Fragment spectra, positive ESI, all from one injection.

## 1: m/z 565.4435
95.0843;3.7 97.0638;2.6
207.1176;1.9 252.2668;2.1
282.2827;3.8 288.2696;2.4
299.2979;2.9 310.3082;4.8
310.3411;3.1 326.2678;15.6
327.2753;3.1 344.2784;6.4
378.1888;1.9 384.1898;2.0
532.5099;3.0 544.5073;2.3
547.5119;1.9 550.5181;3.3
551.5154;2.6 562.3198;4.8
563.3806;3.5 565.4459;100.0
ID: Best ion formula, uncertain: C32H62NaO6+. This ion alone may not settle the call. It comes off at 583 s.

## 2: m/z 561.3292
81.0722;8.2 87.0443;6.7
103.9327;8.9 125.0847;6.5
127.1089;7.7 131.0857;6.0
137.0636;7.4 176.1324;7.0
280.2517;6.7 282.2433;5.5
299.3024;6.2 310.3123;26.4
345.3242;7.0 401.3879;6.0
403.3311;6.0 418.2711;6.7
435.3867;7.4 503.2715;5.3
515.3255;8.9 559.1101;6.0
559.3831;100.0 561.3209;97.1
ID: Small ions: 131.0857 C10H11+, 87.0443 C4H7O2+. It comes off at 588 s.

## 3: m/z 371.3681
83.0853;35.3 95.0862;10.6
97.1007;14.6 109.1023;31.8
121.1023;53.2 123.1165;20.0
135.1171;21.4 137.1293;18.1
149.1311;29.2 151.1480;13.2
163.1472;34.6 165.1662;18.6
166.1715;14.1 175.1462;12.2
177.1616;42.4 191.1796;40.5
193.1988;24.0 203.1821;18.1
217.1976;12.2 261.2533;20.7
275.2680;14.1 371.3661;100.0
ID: The ion is C27H47+. A better scan would help confirm this. It comes off at 590 s.

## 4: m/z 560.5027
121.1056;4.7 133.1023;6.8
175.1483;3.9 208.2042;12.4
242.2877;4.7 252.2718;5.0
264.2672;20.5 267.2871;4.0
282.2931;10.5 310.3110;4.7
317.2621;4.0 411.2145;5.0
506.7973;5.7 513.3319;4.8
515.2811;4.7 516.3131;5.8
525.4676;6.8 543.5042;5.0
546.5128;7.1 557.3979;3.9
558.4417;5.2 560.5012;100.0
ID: The ion is C34H67NNaO3+. This ion alone may not settle the call. It comes off at 593 s.

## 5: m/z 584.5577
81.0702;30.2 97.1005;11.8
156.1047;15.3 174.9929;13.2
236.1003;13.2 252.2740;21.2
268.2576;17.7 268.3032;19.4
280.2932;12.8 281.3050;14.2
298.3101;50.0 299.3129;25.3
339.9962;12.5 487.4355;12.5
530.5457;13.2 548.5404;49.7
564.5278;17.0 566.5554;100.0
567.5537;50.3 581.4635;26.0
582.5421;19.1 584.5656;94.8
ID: Small ions: 97.1005 C7H13+, 81.0702 C6H9+. It comes off at 595 s.

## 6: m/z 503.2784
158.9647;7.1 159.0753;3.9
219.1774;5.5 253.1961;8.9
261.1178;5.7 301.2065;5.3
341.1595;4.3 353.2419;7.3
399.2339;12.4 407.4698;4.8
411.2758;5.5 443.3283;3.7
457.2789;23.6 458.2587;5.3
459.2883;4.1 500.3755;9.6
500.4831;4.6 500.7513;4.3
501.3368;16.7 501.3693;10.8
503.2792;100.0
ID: Losses from the precursor: CO2 to 459.2883. Small ions: 159.0753 C6H11N2O3+. It comes off at 600 s.

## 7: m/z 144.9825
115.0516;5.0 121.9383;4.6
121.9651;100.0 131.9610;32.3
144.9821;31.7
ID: Best ion formula, uncertain: C5H2N2NaS+. Much of the strong signal is not assigned to this ion. It comes off at 601 s.

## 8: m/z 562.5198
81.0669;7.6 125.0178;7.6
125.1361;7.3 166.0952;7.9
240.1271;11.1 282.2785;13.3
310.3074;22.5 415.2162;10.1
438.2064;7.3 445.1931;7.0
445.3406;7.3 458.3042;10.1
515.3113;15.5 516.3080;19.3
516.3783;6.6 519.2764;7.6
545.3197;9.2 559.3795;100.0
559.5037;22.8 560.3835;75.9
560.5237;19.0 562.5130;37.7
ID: Best ion formula, uncertain: C36H68NO3+. A better scan would help confirm this. It comes off at 608 s.

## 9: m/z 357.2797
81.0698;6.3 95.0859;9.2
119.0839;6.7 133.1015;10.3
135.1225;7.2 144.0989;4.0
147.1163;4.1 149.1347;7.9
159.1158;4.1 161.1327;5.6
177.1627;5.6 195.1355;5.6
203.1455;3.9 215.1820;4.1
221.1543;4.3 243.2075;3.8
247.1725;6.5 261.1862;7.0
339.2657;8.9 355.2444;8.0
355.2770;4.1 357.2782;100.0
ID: The ion is C24H37O2+. It comes off at 614 s.

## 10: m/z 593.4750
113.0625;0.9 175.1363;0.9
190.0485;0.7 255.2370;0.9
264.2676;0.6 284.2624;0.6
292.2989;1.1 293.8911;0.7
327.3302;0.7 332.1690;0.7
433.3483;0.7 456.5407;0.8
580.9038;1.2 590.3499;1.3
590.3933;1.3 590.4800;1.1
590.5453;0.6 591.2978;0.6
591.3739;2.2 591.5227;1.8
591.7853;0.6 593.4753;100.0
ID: Best ion formula, uncertain: C36H65O6+. A better scan would help confirm this. It comes off at 615 s.

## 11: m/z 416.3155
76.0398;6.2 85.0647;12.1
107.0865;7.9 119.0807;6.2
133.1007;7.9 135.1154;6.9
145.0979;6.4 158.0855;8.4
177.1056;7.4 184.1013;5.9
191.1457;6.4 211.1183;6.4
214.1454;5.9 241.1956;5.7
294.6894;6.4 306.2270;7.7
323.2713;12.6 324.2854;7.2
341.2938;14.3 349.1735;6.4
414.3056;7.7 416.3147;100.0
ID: [M+H-H2O]+ of C26H43NO4; probably Glycolithocholic acid, CC(CCC(=O)NCC(=O)O)C1CCC2C3CCC4CC(O)CCC4(C)C3CCC12C or a near isomer. It comes off at 621 s.

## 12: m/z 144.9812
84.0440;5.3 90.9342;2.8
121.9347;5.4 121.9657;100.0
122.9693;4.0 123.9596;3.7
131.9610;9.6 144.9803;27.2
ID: Likely inorganic or metal-containing ion. (p = 0.80). It comes off at 622 s.

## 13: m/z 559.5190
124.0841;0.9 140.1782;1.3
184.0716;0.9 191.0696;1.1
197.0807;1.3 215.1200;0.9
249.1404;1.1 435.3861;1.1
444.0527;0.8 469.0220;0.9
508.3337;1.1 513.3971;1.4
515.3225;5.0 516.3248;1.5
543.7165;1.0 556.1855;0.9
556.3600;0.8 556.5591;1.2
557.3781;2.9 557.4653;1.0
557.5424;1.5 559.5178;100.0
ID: The ion is C34H68N2NaO2+. This ion alone may not settle the call. It comes off at 625 s.

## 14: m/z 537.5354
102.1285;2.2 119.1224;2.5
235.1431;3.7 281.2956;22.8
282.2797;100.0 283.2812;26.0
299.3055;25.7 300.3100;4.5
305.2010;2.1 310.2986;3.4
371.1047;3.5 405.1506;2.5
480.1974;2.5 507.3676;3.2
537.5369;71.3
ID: [M+H]+ of C34H68N2O2; a weak lead is N-[2-(hexadecanoylamino)ethyl]hexadecanamide, CCCCCCCCCCCCCCCC(=O)NCCNC(=O)CCCCCCCCCCCCCCC or something close to it. Likely class: Fatty Acyls. (p = 0.66). It comes off at 629 s.
Annotated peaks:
537.5369 = C34H69N2O2+ (precursor)
299.3055 = C18H39N2O+
282.2797 = C18H36NO+
281.2956 = C18H37N2+
Candidates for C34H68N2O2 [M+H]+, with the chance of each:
N-[2-(hexadecanoylamino)ethyl]hexadecanamide, CCCCCCCCCCCCCCCC(=O)NCCNC(=O)CCCCCCCCCCCCCCC (0.66)
none of these (0.34)

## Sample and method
Organism: Homo sapiens
Mass spectrometer: maXis impact HD
Extract: 90% ethanol-water
Material: stool (fecal swab)
Method: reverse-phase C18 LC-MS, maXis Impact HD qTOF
Dataset: American Gut Phase 1 - Metabolomics
